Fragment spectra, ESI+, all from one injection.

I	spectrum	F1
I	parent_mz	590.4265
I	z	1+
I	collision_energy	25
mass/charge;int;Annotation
85.102;169;C6H13+
89.060;999;
92.948;178;
133.086;838;
177.113;355;
214.927;139;
219.083;142;
228.056;166;
234.209;159;
291.231;441;
332.190;163;
348.927;146;
480.777;164;
490.165;186;
$$$$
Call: Tentatively CCCCCCCCCc1ccc(OCCOCCOCCOCCOCCOCCOCCOCCO)cc1 or a related isomer (C31H56O9, [M+NH4]+). This scan alone may not settle the call. (p = 0.51). tR 93 s.
Possible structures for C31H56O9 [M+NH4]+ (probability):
- CCCCCCCCCc1ccc(OCCOCCOCCOCCOCCOCCOCCOCCO)cc1 (27%)
- CCCCCCC(C)(C)c1ccc(OCCOCCOCCOCCOCCOCCOCCOCCO)cc1 (18%)
- none of these (55%)

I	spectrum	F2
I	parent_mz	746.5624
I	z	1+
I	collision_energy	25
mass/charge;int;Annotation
85.102;261;C6H13+
89.060;999;C4H9O2+
117.091;95;C6H13O2+
133.086;899;C6H13O3+
177.113;219;C8H17O4+
184.074;77;
474.932;72;
579.679;234;
$$$$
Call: Ion C37H80NO13+, likely [M+NH4]+ of C37H76O13; structure open. Likely class: Organooxygen compounds. (p = 0.85). tR 94 s.
Possible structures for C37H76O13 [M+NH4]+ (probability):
- CCCCCCCCCCCCCOCCOCCOCCOCCOCCOCCOCCOCCOCCOCCOCCOCCO (46%)
- CC(C)CCCCCCCCCCOCCOCCOCCOCCOCCOCCOCCOCCOCCOCCOCCOCCO (4%)
- none of these (50%)

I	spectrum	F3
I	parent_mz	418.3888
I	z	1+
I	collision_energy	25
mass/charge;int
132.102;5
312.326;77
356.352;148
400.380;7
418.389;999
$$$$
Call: Ion formula C24H52NO4+; adduct and structure open. This scan alone may not settle the call. tR 96 s.

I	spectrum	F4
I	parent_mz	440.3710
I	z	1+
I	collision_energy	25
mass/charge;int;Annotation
102.128;11;C6H16N+
110.088;9;
110.095;10;C5H13NNa+
119.086;11;C9H11+
440.371;999;C24H51NNaO4+ precursor
$$$$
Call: Tentatively CCCCCCCCCCCCCCCCN(CCOCCO)CCOCCO or a related isomer (C24H51NO4, [M+Na]+). This ion alone may not settle the call. (p = 0.61). tR 96 s.

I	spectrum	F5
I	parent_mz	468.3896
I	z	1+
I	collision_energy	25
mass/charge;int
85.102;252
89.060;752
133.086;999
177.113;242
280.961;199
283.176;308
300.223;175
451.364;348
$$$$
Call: Ion C24H54NO7+, likely [M+NH4]+ of C24H50O7; structure open. tR 97 s.

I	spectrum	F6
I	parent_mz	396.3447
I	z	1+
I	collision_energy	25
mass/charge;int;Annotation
99.081;10;C6H11O+
99.088;7;
396.345;999;C22H47NNaO3+ precursor
$$$$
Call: Ion C22H47NNaO3+, likely [M+Na]+ of C22H47NO3; structure open. This ion alone may not settle the call. (p = 0.90). tR 98 s.

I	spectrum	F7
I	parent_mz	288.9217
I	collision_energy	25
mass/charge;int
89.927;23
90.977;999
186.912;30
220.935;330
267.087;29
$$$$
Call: Reads as inorganic or metal-containing ion. (p = 0.65). tR 98 s.

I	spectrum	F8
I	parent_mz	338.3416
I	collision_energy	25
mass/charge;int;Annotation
83.086;202;C6H11+
88.113;581;C5H14N+
94.128;109;
95.086;179;C7H11+
97.102;251;C7H13+
100.076;129;C5H10NO+
109.101;216;C8H13+
118.875;129;
123.118;143;C9H15+
125.983;114;
178.094;109;
303.305;189;C22H39+ (loss of H2O + NH3)
321.314;189;
338.342;999;C22H44NO+ precursor
$$$$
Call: Likely the lipid FA 22:1 amide (C22H43NO, [M+H]+). (p = 0.79). tR 98 s.

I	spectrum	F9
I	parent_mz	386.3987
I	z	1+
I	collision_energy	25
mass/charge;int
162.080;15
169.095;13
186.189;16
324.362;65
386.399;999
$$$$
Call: Ion formula probably C24H52NO2+. This scan alone may not settle the call. tR 99 s.

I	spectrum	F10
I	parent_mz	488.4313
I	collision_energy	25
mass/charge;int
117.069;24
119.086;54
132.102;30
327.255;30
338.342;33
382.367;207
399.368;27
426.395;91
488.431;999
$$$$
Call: Ion formula probably C28H58NO5+. This scan alone may not settle the call. tR 100 s.

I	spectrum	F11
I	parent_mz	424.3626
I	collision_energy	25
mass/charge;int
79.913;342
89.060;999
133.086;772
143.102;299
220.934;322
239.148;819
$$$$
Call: Ion formula probably C22H50NO6+. This scan alone may not settle the call. tR 100 s.

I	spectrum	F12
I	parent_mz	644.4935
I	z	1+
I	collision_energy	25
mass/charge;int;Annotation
85.102;149;C6H13+
87.045;121;C4H7O2+
89.060;999;C4H9O2+
113.133;79;C8H17+
127.168;107;
133.086;665;C6H13O3+
177.112;197;C8H17O4+
213.222;83;C14H29O+
399.007;99;
$$$$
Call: Ion C32H70NO11+, likely [M+NH4]+ of C32H66O11; structure open. Likely class: Organooxygen compounds. (p = 0.86). tR 101 s.
Possible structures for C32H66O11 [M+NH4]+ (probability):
- CCCCCCCCCCCCOCCOCCOCCOCCOCCOCCOCCOCCOCCOCCO (37%)
- CC(C)CC(C)CC(CC(C)C)OCCOCCOCCOCCOCCOCCOCCOCCOCCOCCO (6%)
- CCCCCCCCCCC(C)OCCOCCOCCOCCOCCOCCOCCOCCOCCOCCO (in silico) (4%)
- none of these (53%)

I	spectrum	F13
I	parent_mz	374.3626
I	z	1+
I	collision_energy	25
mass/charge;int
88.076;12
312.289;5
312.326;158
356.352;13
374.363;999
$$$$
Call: Ion formula C22H48NO3+; adduct and structure open. tR 102 s.

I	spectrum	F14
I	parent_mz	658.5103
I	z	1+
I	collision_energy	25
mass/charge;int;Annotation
85.102;278;C6H13+
89.060;999;C4H9O2+
99.118;65;C7H15+
111.063;41;
111.116;40;
113.133;51;C8H17+
117.092;73;C6H13O2+
133.086;792;C6H13O3+
152.048;45;
177.113;313;C8H17O4+
196.992;55;
198.139;44;
221.139;50;C10H21O5+
480.113;53;
641.478;115;
$$$$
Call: Tentatively C13-Alcohol-10-ethoxylate, CCCCCCCCCCCCCOCCOCCOCCOCCOCCOCCOCCOCCOCCOCCO or a related isomer (C33H68O11, [M+NH4]+). (p = 0.52). tR 102 s.
Possible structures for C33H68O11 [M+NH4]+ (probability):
- C13-Alcohol-10-ethoxylate, CCCCCCCCCCCCCOCCOCCOCCOCCOCCOCCOCCOCCOCCOCCO (41%)
- CC(C)CCCCCCCCCCOCCOCCOCCOCCOCCOCCOCCOCCOCCOCCO (5%)
- none of these (54%)

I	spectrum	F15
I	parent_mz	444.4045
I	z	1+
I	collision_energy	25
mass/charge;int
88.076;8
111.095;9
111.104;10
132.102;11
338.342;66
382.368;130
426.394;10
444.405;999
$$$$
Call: Ion formula C26H54NO4+; adduct and structure open. This scan alone may not settle the call. tR 102 s.

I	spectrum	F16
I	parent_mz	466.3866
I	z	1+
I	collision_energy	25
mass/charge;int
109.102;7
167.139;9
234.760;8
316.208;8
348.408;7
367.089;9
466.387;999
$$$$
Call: Ion formula C26H53NNaO4+; adduct and structure open. This ion alone may not settle the call. tR 103 s.

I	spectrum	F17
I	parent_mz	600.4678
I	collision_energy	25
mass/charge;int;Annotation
85.102;173;C6H13+
87.045;97;C4H7O2+
89.060;999;C4H9O2+
103.912;90;
118.092;86;
133.086;698;C6H13O3+
177.111;178;
221.139;87;C10H21O5+
362.378;70;
544.245;85;
579.657;92;
$$$$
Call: [M+NH4]+ of C30H62O10; probably Polidocanol, CCCCCCCCCCCCOCCOCCOCCOCCOCCOCCOCCOCCOCCO or a near isomer. Likely class: Organooxygen compounds. (p = 0.83). tR 103 s.
Possible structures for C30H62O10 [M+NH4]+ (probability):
- Polidocanol, CCCCCCCCCCCCOCCOCCOCCOCCOCCOCCOCCOCCOCCO (83%)
- none of these (17%)

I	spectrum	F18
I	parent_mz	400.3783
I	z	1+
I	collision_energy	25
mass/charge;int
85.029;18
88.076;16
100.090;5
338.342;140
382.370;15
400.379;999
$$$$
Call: Ion formula probably C24H50NO3+. This scan alone may not settle the call. tR 104 s.

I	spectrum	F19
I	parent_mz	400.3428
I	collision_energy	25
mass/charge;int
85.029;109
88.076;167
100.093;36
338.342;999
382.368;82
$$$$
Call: Fragments with one fitting formula: 88.076 C4H10NO+, 85.029 C4H5O2+. The spectrum may be mixed. tR 104 s.

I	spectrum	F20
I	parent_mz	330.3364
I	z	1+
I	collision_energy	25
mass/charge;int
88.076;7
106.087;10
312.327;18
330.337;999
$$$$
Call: Ion formula C20H44NO2+; adduct and structure open. tR 105 s.

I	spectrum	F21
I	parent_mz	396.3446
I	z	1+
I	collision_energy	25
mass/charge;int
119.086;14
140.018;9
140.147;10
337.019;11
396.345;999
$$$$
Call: Ion formula C22H47NNaO3+; adduct and structure open. This ion alone may not settle the call. tR 105 s.

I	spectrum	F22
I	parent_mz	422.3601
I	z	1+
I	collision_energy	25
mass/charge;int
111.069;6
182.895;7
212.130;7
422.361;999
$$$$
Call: Ion formula probably C24H49NNaO3+. This ion alone may not settle the call. tR 105 s.

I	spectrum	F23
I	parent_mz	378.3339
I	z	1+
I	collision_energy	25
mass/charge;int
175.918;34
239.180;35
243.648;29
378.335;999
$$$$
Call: Ion formula C22H45NNaO2+; adduct and structure open. This ion alone may not settle the call. tR 108 s.

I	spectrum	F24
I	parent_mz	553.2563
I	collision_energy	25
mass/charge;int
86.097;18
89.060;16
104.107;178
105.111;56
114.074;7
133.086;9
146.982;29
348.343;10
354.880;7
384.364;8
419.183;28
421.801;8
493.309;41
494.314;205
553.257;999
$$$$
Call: Fragments with one fitting formula: 104.107 C5H14NO+, 89.060 C4H9O2+, 86.097 C5H12N+. tR 109 s.

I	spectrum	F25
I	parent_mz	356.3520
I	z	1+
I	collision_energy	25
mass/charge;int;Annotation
88.076;7;C4H10NO+
106.087;11;C4H12NO2+
338.342;15;
356.352;999;C22H46NO2+ precursor
$$$$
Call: Ion formula C22H46NO2+; adduct and structure open. (p = 1.00). tR 110 s.

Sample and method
Species: Homo sapiens
Acquired on: Thermo Q Exactive Orbitrap
This injection: a blank or control run
Sample: strain: RCC4; material: renal cancer cells; extract: methanol-chloroform lipid extraction; genotype: control shRNA (shNC); method: positive ion mode; medium: DMEM with 10% fetal bovine serum
Dataset: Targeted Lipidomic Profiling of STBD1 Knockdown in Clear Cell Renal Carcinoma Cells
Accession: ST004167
